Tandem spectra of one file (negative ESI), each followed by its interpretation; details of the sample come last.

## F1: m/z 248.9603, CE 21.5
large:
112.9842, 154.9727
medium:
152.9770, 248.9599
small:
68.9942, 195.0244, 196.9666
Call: Likely inorganic or metal-containing ion. Confidence 0.80. Retention 26.8 min.

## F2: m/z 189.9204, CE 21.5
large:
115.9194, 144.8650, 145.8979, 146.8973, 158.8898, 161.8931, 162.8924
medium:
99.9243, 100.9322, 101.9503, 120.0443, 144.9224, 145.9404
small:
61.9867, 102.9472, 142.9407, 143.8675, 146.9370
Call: Likely inorganic or metal-containing ion. Confidence 0.80. Retention 26.8 min.

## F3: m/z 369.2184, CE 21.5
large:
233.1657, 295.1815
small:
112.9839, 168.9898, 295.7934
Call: Tentative composition C22H29N2O3-. A better scan would help confirm this. Confidence 0.72. Retention 26.8 min.

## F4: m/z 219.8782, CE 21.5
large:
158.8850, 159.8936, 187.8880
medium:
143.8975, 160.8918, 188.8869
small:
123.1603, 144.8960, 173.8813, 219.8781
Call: Likely inorganic or metal-containing ion. Confidence 0.80. Retention 26.8 min.

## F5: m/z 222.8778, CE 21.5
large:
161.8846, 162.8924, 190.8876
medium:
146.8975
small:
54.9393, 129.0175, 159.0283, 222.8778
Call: Likely inorganic or metal-containing ion. Confidence 0.80. Retention 26.8 min.

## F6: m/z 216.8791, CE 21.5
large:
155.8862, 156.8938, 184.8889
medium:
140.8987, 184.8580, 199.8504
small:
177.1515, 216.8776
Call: Likely inorganic or metal-containing ion. Confidence 0.80. Retention 26.8 min.

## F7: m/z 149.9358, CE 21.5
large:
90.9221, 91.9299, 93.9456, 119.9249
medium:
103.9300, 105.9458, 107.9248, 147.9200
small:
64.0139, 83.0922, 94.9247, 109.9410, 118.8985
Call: Likely inorganic or metal-containing ion. Confidence 0.80. Retention 26.8 min.

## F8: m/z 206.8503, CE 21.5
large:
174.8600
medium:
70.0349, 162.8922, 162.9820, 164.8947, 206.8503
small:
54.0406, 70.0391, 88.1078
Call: Likely inorganic or metal-containing ion. Confidence 0.80. The spectrum may be mixed. Retention 26.8 min.

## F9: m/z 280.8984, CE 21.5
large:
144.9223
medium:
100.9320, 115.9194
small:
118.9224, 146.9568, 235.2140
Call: Likely inorganic or metal-containing ion. Confidence 0.80. Retention 26.8 min.

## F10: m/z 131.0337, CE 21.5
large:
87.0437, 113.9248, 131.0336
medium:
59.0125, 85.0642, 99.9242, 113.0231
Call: Losses from the precursor: CO2 to 87.0437. No confident formula. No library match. The spectrum may be mixed. Retention 26.8 min.

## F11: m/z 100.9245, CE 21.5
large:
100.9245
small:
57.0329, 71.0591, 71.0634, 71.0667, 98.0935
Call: Likely inorganic or metal-containing ion. A better scan would help confirm this. Confidence 0.77. The spectrum may be mixed. Retention 26.8 min.

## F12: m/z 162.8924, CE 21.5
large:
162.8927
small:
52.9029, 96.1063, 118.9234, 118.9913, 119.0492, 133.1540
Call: Likely inorganic or metal-containing ion. A better scan would help confirm this. Confidence 0.78. The spectrum may be mixed. Retention 26.8 min.

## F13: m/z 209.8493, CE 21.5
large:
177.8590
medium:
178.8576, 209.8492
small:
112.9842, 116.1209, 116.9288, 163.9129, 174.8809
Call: Likely inorganic or metal-containing ion. A better scan would help confirm this. Confidence 0.78. Retention 26.8 min.

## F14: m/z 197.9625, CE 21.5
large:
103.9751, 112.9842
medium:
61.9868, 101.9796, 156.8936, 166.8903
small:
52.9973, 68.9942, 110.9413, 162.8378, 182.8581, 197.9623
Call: Likely inorganic or metal-containing ion. Confidence 0.80. Retention 26.8 min.

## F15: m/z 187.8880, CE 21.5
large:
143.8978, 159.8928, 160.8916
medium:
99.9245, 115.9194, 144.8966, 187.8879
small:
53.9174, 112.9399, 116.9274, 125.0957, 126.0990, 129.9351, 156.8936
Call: Likely inorganic or metal-containing ion. Confidence 0.80. Retention 26.8 min.

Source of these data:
Species: Solanum lycopersicum
MS platform: Thermo Q Exactive Plus Orbitrap
Preparation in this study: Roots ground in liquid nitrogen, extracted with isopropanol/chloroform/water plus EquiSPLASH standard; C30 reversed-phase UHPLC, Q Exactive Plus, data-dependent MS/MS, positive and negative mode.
Sample: method: C30 reversed phase, negative mode; material: roots; treatment: control (no waterlogging); extract: isopropanol/chloroform/methanol lipid extraction; strain: Moneymaker
Study: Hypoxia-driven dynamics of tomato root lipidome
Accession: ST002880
